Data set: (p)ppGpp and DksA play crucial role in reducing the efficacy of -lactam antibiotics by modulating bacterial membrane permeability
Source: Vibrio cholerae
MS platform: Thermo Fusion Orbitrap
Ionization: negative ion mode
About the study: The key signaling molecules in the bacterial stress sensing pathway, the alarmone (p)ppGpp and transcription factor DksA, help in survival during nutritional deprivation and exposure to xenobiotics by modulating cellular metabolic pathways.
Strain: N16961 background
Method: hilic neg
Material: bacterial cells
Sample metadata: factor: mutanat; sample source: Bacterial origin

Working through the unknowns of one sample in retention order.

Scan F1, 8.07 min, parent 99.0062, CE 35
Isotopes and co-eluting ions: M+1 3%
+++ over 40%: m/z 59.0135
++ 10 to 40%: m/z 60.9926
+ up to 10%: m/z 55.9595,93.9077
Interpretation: Reads as salt cluster ion (C2H4O3Na-). This scan alone may not settle the call.

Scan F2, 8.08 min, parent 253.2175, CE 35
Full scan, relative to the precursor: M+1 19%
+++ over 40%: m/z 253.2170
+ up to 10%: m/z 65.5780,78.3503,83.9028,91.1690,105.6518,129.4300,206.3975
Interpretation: Ion formula probably C16H29O2-. This scan alone may not settle the call.

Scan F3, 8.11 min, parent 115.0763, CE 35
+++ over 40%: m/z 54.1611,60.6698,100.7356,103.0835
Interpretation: Ion formula probably C6H11O2-. This scan alone may not settle the call. Much of the strong signal is not assigned to this ion. The spectrum may be mixed.

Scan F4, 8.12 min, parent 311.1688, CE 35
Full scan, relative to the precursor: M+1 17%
+++ over 40%: m/z 183.0115 [C8H7O3S- (loss of C9H20)],311.1681 [precursor]
++ 10 to 40%: m/z 59.0134 [C2H3O2-],70.9594,73.0330,110.1268
Interpretation: Ion formula probably C17H27O3S-.

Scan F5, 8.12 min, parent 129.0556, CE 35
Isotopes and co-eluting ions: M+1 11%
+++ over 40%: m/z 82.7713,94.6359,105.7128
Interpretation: The ion is C6H9O3-. This scan alone may not settle the call. Much of the strong signal is not assigned to this ion.

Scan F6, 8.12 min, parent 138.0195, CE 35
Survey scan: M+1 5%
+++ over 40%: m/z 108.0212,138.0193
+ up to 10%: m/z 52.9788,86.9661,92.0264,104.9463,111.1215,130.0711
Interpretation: Tentatively 4-Nitrophenol, O=[N+]([O-])c1ccc(O)cc1 (C6H5NO3, [M-H]-).

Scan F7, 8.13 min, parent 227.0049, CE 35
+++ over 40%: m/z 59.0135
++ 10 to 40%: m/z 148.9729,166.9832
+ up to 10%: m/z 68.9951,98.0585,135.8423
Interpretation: Formula: undetermined. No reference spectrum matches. The spectrum may be mixed.

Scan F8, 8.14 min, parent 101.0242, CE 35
+++ over 40%: m/z 59.0134 [C2H3O2- (loss of C2H2O)]
++ 10 to 40%: m/z 63.6603,73.2806,77.6093,81.0515,89.4800
Interpretation: Ion C4H5O3-, likely [M-H]- of C4H6O3; structure open. This scan alone may not settle the call. The spectrum may be mixed.
Chance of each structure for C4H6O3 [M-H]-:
- 20% Acetic anhydride, CC(=O)OC(C)=O
- 80% something else

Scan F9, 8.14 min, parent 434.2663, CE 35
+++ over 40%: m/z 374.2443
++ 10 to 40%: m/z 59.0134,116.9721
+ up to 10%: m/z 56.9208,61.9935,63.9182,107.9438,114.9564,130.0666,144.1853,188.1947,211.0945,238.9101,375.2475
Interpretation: Neutral losses: C2H4O2 to 374.2443. Formula candidates: C23H36N3O5- (score 0.30, explains 33%). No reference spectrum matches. The spectrum may be mixed.

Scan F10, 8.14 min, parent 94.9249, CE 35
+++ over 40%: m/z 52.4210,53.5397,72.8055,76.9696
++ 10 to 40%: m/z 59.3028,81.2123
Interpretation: Likely inorganic or metal-containing ion. This scan alone may not settle the call.

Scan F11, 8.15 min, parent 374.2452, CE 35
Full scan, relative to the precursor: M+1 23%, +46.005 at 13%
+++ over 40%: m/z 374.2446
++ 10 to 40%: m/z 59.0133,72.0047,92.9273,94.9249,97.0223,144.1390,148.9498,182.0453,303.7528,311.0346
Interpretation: Ion formula probably C21H32N3O3-. This ion alone may not settle the call.

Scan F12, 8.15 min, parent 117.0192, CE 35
+++ over 40%: m/z 59.0135 [C2H3O2- (loss of C2H2O2)]
++ 10 to 40%: m/z 60.0744,66.8839,73.0290 [C3H5O2- (loss of CO2)],77.0231,99.9253
Interpretation: The ion is C4H5O4-. This scan alone may not settle the call. The spectrum may be mixed.

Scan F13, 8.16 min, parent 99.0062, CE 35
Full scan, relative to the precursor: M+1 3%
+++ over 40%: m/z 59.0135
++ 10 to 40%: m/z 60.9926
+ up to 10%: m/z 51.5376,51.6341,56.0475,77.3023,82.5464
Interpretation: Reads as salt cluster ion (C2H4O3Na-). This scan alone may not settle the call.

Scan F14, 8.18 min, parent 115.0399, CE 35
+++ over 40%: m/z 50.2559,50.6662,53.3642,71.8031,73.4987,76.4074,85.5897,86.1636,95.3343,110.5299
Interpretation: Ion formula probably C5H7O3-. This scan alone may not settle the call. Much of the strong signal is not assigned to this ion. The spectrum may be mixed.

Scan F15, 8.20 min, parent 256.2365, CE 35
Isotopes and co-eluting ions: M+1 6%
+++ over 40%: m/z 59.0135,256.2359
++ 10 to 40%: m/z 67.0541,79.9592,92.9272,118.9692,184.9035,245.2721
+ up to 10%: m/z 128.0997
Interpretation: The ion is C16H31O2-. What was isolated is the M+1 isotope of that ion.
